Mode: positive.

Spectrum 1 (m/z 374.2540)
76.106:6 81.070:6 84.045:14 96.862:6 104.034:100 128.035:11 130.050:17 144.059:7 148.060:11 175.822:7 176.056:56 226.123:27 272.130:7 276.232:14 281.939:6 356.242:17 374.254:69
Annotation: Likely formula C19H35NO6 ([M+H]+, ion C19H36NO6+). Likely class: Carboxylic acids and derivatives. RT 4.0 min.
Assigned peaks: 81.070: C6H9+; 84.045: C4H6NO+; 104.034: C3H6NO3+; 128.035: C5H6NO3+; 130.050: C5H8NO3+; 148.060: C5H10NO4+; 176.056: C6H10NO5+; 276.232: C18H30NO+ (loss of CH6O5); 356.242: C19H34NO5+ (loss of H2O); 374.254: precursor

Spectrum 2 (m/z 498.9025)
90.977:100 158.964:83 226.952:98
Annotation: Reads as salt cluster ion (C7H3O10F6Na6+). RT 7.6 min.

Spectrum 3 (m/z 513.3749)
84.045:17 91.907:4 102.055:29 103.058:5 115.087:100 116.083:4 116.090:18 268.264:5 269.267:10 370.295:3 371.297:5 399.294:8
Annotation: Tentative composition C27H50N3O6+. What was isolated is the M+1 isotope of that ion. RT 5.2 min.

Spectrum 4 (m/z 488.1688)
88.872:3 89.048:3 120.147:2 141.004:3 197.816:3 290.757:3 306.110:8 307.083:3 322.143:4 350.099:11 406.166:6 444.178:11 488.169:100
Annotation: Tentative composition C26H27NNaO7+. This ion alone may not settle the call. RT 3.7 min.
Assigned peaks: 306.110: C17H17NNaO3+; 307.083: C18H13NO4+•; 350.099: C18H17NNaO5+; 406.166: C24H24NO5+ (loss of C2H3NaO2); 444.178: C25H27NNaO5+ (loss of CO2); 488.169: precursor

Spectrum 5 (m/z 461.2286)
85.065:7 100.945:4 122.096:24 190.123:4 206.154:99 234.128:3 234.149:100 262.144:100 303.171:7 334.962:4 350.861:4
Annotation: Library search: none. Tentative formulas, best first: C24H33N2O7+, score 0.64. Under C24H33N2O7+: assigned ions: 303.171 C17H23N2O3+, 262.144 C15H20NO3+, 234.149 C14H20NO2+, 206.154 C13H20NO+, 190.123 C12H16NO+, 122.096 C8H12N+, 85.065 C5H9O+. RT 4.3 min.

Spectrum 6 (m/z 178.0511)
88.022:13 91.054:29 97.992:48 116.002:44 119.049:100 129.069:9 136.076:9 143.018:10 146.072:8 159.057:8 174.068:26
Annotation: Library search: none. No confident formula. By mass alone: 91.054 C7H7+. RT 3.6 min.

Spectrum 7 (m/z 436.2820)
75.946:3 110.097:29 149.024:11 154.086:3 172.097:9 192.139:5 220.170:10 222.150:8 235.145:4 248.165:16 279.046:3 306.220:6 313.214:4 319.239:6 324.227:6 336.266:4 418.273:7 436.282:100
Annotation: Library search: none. No confident formula. By mass alone: 154.086 C8H12NO2+, 110.097 C7H12N+. RT 3.3 min.

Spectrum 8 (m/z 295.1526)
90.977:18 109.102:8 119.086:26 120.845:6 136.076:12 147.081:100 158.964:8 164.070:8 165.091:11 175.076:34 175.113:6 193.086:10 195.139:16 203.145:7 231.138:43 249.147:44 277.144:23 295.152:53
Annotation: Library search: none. No confident formula. Mass differences fit CH2O2 to 249.147. By mass alone: 136.076 C8H10NO+, 119.086 C9H11+, 109.102 C8H13+. RT 3.4 min.

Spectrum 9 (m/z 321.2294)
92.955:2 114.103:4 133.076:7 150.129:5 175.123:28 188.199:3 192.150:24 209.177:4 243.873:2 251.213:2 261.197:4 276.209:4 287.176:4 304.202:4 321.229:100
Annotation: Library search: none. Tentative formulas, best first: C17H29N4O2+, score 0.71. Top candidate: [M+H]+ of C17H28N4O2. Under C17H29N4O2+: fragments: 304.202 C17H26N3O2+, 261.197 C16H25N2O+, 251.213 C15H27N2O+, 209.177 C11H21N4+, 192.150 C11H18N3+, 175.123 C11H15N2+, 150.129 C10H16N+, 133.076 C8H9N2+, 114.103 C5H12N3+. Mass differences fit NH3 to 304.202, CH3NO to 276.209. RT 3.6 min.

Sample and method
Sample origin: Bacillus subtilis
Instrument: Q Exactive
Study design: Bacillus subtilis variants recovered before (pre-ST) and after (post-ST) coculture with the soil fungus Setophoma terrestris were profiled by LC-MS/MS. The study asks how the metabolome changed, notably lipopeptides, and what drives the gain of antifungal activity. Many runs here (Bsub4_N) are bioactivity-guided fractions.
Dataset: Bacillus-Fungus interaction IV
Accession: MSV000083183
